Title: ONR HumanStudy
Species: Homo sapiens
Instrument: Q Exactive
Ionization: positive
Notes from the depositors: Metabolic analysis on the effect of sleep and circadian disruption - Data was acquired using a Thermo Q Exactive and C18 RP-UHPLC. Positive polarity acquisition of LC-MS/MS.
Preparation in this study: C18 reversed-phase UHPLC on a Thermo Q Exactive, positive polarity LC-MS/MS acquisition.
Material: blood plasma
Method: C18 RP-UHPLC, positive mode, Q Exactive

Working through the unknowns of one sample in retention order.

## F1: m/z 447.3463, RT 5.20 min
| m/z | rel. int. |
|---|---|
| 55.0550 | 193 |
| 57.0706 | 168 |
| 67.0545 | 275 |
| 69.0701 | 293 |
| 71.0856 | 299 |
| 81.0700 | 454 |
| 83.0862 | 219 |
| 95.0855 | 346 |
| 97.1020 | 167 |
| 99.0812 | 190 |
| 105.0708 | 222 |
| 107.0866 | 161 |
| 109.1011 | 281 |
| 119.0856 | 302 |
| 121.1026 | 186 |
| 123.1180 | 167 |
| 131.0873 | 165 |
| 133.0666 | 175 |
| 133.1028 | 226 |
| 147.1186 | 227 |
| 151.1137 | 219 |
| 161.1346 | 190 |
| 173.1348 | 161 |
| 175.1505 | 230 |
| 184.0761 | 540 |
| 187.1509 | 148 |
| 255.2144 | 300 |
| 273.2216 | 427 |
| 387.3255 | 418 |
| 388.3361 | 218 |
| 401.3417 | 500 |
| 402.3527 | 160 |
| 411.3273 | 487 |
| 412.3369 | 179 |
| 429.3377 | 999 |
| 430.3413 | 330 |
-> Mass differences fit H2O to 429.3377, 2 H2O to 411.3273, CH2O2 to 401.3417, C2H4O2 to 387.3255. Small ions: 119.0856 C9H11+, 109.1011 C8H13+, 107.0866 C8H11+, 105.0708 C8H9+, 99.0812 C6H11O+, 97.1020 C7H13+, 95.0855 C7H11+, 83.0862 C6H11+, 81.0700 C6H9+, 71.0856 C5H11+, 69.0701 C5H9+, 67.0545 C5H7+, 57.0706 C4H9+, 55.0550 C4H7+.

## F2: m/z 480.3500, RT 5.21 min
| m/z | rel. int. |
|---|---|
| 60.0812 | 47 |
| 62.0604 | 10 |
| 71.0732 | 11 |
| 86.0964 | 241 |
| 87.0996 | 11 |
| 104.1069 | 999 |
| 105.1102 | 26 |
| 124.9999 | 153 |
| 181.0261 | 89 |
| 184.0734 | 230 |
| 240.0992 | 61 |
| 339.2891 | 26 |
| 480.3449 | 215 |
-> Small ions: 104.1069 C5H14NO+, 86.0964 C5H12N+.

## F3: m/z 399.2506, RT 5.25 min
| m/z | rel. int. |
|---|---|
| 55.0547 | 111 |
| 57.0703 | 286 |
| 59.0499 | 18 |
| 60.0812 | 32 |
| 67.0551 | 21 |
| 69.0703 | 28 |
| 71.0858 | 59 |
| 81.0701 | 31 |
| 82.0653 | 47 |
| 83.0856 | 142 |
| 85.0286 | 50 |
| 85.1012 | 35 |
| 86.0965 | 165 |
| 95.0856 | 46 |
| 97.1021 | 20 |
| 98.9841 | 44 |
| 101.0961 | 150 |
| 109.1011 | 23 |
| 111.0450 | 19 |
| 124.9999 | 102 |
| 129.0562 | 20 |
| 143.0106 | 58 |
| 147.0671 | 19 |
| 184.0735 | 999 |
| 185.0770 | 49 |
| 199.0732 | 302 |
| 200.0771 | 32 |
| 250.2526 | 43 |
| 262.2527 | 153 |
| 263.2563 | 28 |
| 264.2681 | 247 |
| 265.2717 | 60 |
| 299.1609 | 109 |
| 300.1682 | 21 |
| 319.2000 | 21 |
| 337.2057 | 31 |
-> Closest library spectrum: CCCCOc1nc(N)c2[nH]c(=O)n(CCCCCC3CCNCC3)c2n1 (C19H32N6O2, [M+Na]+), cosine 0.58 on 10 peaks; too weak to name it. Small ions: 86.0965 C5H12N+, 85.0286 C4H5O2+, 83.0856 C6H11+, 71.0858 C5H11+, 57.0703 C4H9+, 55.0547 C4H7+.

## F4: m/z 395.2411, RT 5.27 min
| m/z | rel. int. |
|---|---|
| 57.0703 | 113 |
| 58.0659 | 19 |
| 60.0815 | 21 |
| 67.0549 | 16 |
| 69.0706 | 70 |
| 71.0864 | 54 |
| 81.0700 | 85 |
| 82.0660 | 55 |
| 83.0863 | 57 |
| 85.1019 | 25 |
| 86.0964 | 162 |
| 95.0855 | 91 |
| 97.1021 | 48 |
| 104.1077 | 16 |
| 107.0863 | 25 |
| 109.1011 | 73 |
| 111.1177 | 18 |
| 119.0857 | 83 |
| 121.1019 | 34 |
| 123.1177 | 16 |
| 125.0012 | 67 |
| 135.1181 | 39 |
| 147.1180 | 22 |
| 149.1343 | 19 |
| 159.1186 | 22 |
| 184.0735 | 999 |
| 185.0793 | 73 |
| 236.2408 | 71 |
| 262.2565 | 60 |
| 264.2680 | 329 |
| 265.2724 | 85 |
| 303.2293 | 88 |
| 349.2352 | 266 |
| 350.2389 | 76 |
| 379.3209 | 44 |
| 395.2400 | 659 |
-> Mass differences fit CH2O2 to 349.2352. Small ions: 119.0857 C9H11+, 109.1011 C8H13+, 95.0855 C7H11+, 86.0964 C5H12N+, 83.0863 C6H11+, 82.0660 C5H8N+, 81.0700 C6H9+, 71.0864 C5H11+, 69.0706 C5H9+, 57.0703 C4H9+.

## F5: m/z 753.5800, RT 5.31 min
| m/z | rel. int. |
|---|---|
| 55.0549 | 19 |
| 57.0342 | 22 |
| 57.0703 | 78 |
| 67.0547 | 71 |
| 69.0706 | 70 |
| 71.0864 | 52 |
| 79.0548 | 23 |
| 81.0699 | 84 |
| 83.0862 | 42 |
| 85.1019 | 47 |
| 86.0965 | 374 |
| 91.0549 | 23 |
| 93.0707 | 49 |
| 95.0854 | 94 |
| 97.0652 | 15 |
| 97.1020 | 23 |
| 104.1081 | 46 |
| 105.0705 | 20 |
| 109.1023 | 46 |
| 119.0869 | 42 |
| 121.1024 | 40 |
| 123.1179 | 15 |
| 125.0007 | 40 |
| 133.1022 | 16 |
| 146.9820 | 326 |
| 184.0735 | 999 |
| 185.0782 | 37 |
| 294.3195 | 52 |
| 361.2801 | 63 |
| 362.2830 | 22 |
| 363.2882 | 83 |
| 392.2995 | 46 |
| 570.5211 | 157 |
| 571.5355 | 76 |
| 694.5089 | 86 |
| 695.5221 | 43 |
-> Small ions: 95.0854 C7H11+, 86.0965 C5H12N+, 81.0699 C6H9+, 71.0864 C5H11+, 69.0706 C5H9+, 67.0547 C5H7+, 57.0703 C4H9+.

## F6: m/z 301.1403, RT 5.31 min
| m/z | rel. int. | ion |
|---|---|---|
| 55.0550 | 37 | C4H7+ |
| 57.0703 | 204 | C4H9+ |
| 67.0551 | 51 | C5H7+ |
| 69.0708 | 119 | C5H9+ |
| 71.0864 | 156 | C5H11+ |
| 81.0663 | 24 |  |
| 81.0709 | 142 | C6H9+ |
| 83.0858 | 79 | C6H11+ |
| 85.1018 | 57 | C6H13+ |
| 90.0556 | 36 |  |
| 93.0708 | 44 | C7H9+ |
| 95.0865 | 159 | C7H11+ |
| 97.0650 | 27 | C6H9O+ |
| 97.1020 | 31 | C7H13+ |
| 107.0863 | 32 | C8H11+ |
| 109.0661 | 27 |  |
| 109.1021 | 62 | C8H13+ |
| 113.0604 | 63 | C6H9O2+ |
| 119.0872 | 35 |  |
| 121.1023 | 54 |  |
| 123.1176 | 84 | C9H15+ |
| 135.1184 | 60 |  |
| 149.1338 | 48 |  |
| 184.0758 | 55 |  |
| 194.8620 | 26 |  |
| 259.2845 | 51 |  |
| 261.1896 | 33 |  |
| 285.2234 | 28 |  |
| 301.1401 | 999 | C16H22NaO4+ precursor |
-> Ion C16H22NaO4+, likely [M+Na]+ of C16H22O4; structure open. Estimated probability 0.79.

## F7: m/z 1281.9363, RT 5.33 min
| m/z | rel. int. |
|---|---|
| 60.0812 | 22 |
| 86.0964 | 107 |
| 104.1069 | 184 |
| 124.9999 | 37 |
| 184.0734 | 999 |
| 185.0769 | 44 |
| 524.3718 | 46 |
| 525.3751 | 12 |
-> Small ions: 104.1069 C5H14NO+, 86.0964 C5H12N+.

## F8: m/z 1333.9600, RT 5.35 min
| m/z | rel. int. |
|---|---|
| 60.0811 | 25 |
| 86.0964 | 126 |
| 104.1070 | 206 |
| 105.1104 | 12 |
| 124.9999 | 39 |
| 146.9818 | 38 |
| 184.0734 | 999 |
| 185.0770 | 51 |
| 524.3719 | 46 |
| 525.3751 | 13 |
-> Small ions: 104.1070 C5H14NO+, 86.0964 C5H12N+.

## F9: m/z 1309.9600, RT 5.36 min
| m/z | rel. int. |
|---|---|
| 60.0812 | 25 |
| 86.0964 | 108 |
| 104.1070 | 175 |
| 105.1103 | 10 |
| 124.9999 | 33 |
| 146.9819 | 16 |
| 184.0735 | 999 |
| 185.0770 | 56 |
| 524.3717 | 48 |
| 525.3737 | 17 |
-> Small ions: 104.1070 C5H14NO+, 86.0964 C5H12N+.

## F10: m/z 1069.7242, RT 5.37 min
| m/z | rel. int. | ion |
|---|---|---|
| 57.0706 | 17 |  |
| 69.0707 | 22 |  |
| 71.0737 | 23 |  |
| 76.0274 | 23 |  |
| 86.0964 | 374 | C5H12N+ |
| 95.0865 | 29 |  |
| 104.1070 | 999 | C5H14NO+ |
| 105.1115 | 99 |  |
| 146.9817 | 247 | C2H5NaO4P+ |
| 155.0446 | 22 |  |
| 184.0736 | 616 |  |
| 185.0787 | 27 |  |
| 244.7279 | 26 |  |
| 265.9857 | 23 |  |
| 288.9041 | 24 |  |
| 341.3088 | 34 |  |
| 487.2806 | 261 |  |
| 488.2899 | 54 |  |
| 546.3576 | 204 |  |
| 547.3687 | 106 |  |
-> Tentatively the lipid LPC 18:0 (C26H54NO7P, [2M+Na]+). Another ion of the same compound would help confirm this. Estimated probability 0.62.

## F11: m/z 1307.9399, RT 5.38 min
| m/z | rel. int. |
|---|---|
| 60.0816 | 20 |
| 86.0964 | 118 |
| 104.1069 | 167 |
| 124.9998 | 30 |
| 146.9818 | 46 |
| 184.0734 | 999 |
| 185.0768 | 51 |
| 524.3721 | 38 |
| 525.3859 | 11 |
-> Small ions: 104.1069 C5H14NO+, 86.0964 C5H12N+.

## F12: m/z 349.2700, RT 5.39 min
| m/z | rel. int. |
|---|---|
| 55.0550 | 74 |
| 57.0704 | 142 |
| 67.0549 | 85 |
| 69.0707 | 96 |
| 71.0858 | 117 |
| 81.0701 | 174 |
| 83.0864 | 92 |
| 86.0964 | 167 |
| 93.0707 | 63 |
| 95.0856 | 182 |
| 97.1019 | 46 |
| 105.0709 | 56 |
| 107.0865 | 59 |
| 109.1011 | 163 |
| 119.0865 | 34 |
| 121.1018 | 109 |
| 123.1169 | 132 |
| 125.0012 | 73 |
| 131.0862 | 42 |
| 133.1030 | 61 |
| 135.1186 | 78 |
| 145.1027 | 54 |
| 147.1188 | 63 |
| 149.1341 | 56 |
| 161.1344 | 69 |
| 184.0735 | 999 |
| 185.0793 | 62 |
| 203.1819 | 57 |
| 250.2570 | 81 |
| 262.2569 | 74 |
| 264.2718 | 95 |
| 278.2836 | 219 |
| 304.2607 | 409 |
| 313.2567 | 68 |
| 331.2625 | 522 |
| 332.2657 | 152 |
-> Small ions: 123.1169 C9H15+, 121.1018 C9H13+, 109.1011 C8H13+, 107.0865 C8H11+, 105.0709 C8H9+, 95.0856 C7H11+, 93.0707 C7H9+, 86.0964 C5H12N+, 83.0864 C6H11+, 81.0701 C6H9+, 71.0858 C5H11+, 69.0707 C5H9+, 67.0549 C5H7+, 57.0704 C4H9+, 55.0550 C4H7+.

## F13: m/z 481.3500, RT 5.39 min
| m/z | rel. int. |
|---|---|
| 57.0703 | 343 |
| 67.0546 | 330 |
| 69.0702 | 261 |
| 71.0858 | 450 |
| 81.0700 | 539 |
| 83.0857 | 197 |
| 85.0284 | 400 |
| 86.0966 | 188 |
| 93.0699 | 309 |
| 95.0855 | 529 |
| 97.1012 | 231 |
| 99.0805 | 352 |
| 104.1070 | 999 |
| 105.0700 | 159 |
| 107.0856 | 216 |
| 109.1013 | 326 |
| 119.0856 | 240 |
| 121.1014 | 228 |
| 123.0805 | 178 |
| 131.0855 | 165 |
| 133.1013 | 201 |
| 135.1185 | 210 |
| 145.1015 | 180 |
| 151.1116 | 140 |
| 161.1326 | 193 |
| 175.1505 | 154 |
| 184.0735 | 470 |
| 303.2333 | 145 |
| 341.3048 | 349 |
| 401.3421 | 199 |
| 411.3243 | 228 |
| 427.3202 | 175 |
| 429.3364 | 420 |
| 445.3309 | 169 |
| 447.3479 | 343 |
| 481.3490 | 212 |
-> Mass differences fit 2 H2O to 445.3309, 3 H2O to 427.3202. Small ions: 161.1326 C12H17+, 145.1015 C11H13+, 133.1013 C10H13+, 131.0855 C10H11+, 121.1014 C9H13+, 119.0856 C9H11+, 109.1013 C8H13+, 107.0856 C8H11+, 105.0700 C8H9+, 104.1070 C5H14NO+, 97.1012 C7H13+, 95.0855 C7H11+, 93.0699 C7H9+, 86.0966 C5H12N+, 85.0284 C4H5O2+, 83.0857 C6H11+, 81.0700 C6H9+, 71.0858 C5H11+, 69.0702 C5H9+, 67.0546 C5H7+, 57.0703 C4H9+.

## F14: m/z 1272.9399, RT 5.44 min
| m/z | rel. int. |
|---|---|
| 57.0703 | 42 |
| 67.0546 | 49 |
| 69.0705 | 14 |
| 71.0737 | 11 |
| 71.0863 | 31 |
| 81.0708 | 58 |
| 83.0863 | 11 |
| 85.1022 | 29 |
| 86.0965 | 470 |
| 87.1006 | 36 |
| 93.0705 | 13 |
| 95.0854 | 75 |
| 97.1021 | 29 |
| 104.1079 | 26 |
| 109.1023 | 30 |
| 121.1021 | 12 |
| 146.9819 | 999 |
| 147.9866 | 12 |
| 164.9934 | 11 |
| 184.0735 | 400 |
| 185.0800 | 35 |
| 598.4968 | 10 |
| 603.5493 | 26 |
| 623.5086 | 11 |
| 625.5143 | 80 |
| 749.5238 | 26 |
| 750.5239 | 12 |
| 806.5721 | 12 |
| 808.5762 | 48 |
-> Small ions: 95.0854 C7H11+, 86.0965 C5H12N+, 81.0708 C6H9+.

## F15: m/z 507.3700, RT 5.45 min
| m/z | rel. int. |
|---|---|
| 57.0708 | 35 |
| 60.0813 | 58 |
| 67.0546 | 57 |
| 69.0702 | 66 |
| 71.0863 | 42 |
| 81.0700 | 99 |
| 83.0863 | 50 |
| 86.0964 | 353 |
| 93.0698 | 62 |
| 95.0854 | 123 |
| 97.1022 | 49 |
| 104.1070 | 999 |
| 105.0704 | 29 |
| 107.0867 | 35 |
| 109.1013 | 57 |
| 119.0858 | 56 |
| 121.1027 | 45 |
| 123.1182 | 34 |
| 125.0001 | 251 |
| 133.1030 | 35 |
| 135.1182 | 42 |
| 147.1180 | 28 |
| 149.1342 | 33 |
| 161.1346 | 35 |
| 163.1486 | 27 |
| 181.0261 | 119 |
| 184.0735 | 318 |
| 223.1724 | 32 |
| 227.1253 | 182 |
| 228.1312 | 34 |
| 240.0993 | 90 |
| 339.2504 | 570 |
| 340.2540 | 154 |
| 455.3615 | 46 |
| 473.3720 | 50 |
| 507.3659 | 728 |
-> Small ions: 119.0858 C9H11+, 109.1013 C8H13+, 104.1070 C5H14NO+, 95.0854 C7H11+, 93.0698 C7H9+, 86.0964 C5H12N+, 81.0700 C6H9+, 69.0702 C5H9+, 67.0546 C5H7+, 60.0813 C3H10N+.

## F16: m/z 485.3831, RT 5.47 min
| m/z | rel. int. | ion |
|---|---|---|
| 55.0547 | 196 | C4H7+ |
| 57.0703 | 826 | C4H9+ |
| 67.0545 | 519 | C5H7+ |
| 69.0702 | 405 | C5H9+ |
| 71.0858 | 955 | C5H11+ |
| 81.0700 | 999 | C6H9+ |
| 83.0856 | 423 | C6H11+ |
| 85.1020 | 197 | C6H13+ |
| 93.0698 | 280 | C7H9+ |
| 95.0855 | 916 | C7H11+ |
| 97.1013 | 372 | C7H13+ |
| 99.0814 | 199 | C6H11O+ |
| 107.0855 | 329 | C8H11+ |
| 109.1012 | 602 | C8H13+ |
| 119.0855 | 254 | C9H11+ |
| 121.1013 | 321 | C9H13+ |
| 123.1169 | 392 | C9H15+ |
| 133.1012 | 327 | C10H13+ |
| 135.1169 | 323 | C10H15+ |
| 141.1277 | 293 | C9H17O+ |
| 147.1189 | 238 |  |
| 149.1328 | 237 | C11H17+ |
| 151.1119 | 301 | C10H15O+ |
| 161.1327 | 242 | C12H17+ |
| 175.1484 | 191 | C13H19+ |
| 259.2093 | 201 |  |
| 277.2152 | 401 |  |
| 291.2315 | 759 |  |
| 292.2346 | 199 |  |
| 313.2739 | 313 | C19H37O3+ |
| 319.2624 | 256 |  |
| 403.3576 | 537 | C27H47O2+ |
| 404.3607 | 341 |  |
| 413.3419 | 408 | C28H45O2+ |
| 431.3515 | 474 | C28H47O3+ |
| 449.3632 | 230 | C28H49O4+ |
-> Ion C28H53O6+, likely [M+H]+ of C28H52O6; structure open. Estimated probability 0.85.
